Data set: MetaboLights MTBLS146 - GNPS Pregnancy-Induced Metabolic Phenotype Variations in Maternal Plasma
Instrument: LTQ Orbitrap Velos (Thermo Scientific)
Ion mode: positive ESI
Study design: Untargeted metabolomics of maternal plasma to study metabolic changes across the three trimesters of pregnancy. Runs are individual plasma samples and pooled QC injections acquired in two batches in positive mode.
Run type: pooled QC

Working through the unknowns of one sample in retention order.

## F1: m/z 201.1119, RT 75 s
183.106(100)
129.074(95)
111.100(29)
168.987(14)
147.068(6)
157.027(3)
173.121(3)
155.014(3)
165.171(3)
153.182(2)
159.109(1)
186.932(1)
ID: Ion formula probably C10H17O4+. This scan alone may not settle the call. Some main peaks are unassigned, so the spectrum may be mixed.

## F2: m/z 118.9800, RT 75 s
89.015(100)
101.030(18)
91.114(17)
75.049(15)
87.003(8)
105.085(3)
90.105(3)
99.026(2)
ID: Reads as inorganic or metal-containing ion. This scan alone may not settle the call. (p = 0.78)

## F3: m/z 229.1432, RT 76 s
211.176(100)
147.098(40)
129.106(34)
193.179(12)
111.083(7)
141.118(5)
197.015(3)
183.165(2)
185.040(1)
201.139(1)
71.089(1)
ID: Ion formula probably C12H21O4+. This scan alone may not settle the call. Some main peaks are unassigned, so the spectrum may be mixed.

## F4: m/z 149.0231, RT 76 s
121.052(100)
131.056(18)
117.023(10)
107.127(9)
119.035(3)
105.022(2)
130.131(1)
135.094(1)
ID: Ion formula probably C8H5O3+. This scan alone may not settle the call. Some main peaks are unassigned, so the spectrum may be mixed.

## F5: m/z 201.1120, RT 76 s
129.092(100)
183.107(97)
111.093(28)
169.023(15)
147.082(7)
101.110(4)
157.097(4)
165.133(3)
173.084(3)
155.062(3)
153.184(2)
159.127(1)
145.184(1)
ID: Ion formula probably C10H17O4+. This scan alone may not settle the call. Some main peaks are unassigned, so the spectrum may be mixed.

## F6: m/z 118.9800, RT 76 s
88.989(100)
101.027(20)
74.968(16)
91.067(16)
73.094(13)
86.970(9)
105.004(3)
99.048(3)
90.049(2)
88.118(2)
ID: Reads as inorganic or metal-containing ion. This scan alone may not settle the call. (p = 0.78)

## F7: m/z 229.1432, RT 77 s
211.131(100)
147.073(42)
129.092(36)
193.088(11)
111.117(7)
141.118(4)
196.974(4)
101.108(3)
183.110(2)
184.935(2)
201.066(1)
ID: Likely formula C12H20O4 ([M+H]+, ion C12H21O4+). This scan alone may not settle the call. (p = 0.71).
Peak assignments: 211.131: C12H19O3+ (H2O lost); 129.092: C7H13O2+ (C5H8O2 lost); 111.117: C8H15+ (C4H6O4 lost)

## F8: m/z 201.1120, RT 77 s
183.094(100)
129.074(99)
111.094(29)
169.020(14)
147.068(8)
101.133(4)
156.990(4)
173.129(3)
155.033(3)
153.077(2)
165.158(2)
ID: Ion formula probably C10H17O4+. This scan alone may not settle the call. Some main peaks are unassigned, so the spectrum may be mixed.

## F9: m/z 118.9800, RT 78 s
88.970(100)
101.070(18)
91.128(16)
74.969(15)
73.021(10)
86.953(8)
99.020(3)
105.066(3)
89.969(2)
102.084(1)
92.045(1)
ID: Reads as inorganic or metal-containing ion. This scan alone may not settle the call. (p = 0.78)

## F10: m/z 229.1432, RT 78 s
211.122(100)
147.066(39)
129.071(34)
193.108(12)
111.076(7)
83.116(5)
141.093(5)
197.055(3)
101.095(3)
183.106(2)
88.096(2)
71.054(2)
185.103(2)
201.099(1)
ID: Ion formula probably C12H21O4+. This scan alone may not settle the call. Some main peaks are unassigned, so the spectrum may be mixed.

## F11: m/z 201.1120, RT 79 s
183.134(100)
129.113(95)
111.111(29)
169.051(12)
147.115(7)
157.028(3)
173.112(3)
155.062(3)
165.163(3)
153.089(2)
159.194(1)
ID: Ion formula probably C10H17O4+. This scan alone may not settle the call. Some main peaks are unassigned, so the spectrum may be mixed.

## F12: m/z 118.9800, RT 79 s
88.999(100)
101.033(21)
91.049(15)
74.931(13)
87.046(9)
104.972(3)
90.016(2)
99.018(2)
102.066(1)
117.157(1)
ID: Reads as inorganic or metal-containing ion. This scan alone may not settle the call. (p = 0.78)

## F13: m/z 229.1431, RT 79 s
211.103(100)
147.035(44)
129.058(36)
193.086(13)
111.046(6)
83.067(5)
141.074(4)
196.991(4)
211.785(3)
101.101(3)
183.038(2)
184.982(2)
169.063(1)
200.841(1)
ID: Ion formula probably C12H21O4+. This scan alone may not settle the call. Some main peaks are unassigned, so the spectrum may be mixed.

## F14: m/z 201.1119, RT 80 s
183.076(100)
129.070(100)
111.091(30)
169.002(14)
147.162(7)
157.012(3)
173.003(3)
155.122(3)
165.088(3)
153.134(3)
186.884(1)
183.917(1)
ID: Ion formula probably C10H17O4+. This scan alone may not settle the call. Some main peaks are unassigned, so the spectrum may be mixed.

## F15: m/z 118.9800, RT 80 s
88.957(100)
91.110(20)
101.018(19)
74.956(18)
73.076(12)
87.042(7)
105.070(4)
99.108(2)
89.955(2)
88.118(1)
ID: Reads as inorganic or metal-containing ion. This scan alone may not settle the call. (p = 0.78)

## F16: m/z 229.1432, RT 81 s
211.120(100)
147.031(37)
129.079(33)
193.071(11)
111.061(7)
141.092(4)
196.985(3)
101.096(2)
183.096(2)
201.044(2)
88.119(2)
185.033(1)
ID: The ion is C12H21O4+. This scan alone may not settle the call. Some main peaks are unassigned, so the spectrum may be mixed.

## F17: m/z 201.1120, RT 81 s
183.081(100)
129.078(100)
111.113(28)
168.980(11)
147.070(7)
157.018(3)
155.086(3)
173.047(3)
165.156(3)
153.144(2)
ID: Ion formula probably C10H17O4+. This scan alone may not settle the call. Some main peaks are unassigned, so the spectrum may be mixed.

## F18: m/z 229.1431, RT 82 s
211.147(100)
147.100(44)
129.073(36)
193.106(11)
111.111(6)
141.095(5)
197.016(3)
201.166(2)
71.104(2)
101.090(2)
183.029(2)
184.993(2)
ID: Ion formula probably C12H21O4+. This scan alone may not settle the call. Some main peaks are unassigned, so the spectrum may be mixed.

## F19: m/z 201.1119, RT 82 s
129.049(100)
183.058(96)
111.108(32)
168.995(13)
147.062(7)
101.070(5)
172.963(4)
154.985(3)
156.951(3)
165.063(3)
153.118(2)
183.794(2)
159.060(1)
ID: Ion formula probably C10H17O4+. This scan alone may not settle the call. Some main peaks are unassigned, so the spectrum may be mixed.

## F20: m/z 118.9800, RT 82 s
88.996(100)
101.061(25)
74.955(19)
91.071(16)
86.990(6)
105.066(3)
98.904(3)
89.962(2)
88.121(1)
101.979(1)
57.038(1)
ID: Reads as inorganic or metal-containing ion. This scan alone may not settle the call. (p = 0.78)

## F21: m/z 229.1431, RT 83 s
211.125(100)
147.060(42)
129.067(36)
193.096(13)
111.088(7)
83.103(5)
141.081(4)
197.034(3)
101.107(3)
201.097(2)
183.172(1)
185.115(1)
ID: Ion formula probably C12H21O4+. This scan alone may not settle the call. Some main peaks are unassigned, so the spectrum may be mixed.

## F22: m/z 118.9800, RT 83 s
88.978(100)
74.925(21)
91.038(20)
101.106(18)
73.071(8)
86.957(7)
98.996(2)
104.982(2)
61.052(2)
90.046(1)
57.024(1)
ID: Reads as inorganic or metal-containing ion. This scan alone may not settle the call. (p = 0.78)

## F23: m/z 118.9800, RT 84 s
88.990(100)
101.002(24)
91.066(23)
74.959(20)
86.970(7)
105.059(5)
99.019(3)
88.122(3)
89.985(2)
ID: Reads as inorganic or metal-containing ion. This scan alone may not settle the call. (p = 0.78)

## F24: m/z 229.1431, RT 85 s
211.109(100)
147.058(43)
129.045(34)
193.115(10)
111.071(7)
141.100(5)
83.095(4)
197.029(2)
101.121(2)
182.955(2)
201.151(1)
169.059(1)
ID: The ion is C12H21O4+. This scan alone may not settle the call. Some main peaks are unassigned, so the spectrum may be mixed.

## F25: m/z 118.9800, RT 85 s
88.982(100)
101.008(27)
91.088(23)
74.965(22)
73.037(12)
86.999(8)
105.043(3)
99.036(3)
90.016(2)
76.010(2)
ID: Reads as inorganic or metal-containing ion. This scan alone may not settle the call. (p = 0.78)

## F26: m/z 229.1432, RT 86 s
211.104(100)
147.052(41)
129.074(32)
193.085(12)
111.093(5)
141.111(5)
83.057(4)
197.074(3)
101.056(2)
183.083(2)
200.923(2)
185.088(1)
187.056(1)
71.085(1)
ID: The ion is C12H21O4+. This scan alone may not settle the call. Some main peaks are unassigned, so the spectrum may be mixed.

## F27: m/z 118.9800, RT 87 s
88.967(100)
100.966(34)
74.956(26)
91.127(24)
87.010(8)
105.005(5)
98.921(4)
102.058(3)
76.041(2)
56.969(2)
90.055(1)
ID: Reads as inorganic or metal-containing ion. (p = 0.65)

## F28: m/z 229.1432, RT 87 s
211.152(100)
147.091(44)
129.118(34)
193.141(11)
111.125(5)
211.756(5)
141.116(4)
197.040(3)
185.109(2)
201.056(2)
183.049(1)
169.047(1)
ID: The ion is C12H21O4+. This scan alone may not settle the call. Some main peaks are unassigned, so the spectrum may be mixed.

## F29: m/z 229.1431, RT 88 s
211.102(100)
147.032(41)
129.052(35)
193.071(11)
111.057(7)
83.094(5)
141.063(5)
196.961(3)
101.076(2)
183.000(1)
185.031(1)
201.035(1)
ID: The ion is C12H21O4+. This scan alone may not settle the call. Some main peaks are unassigned, so the spectrum may be mixed.
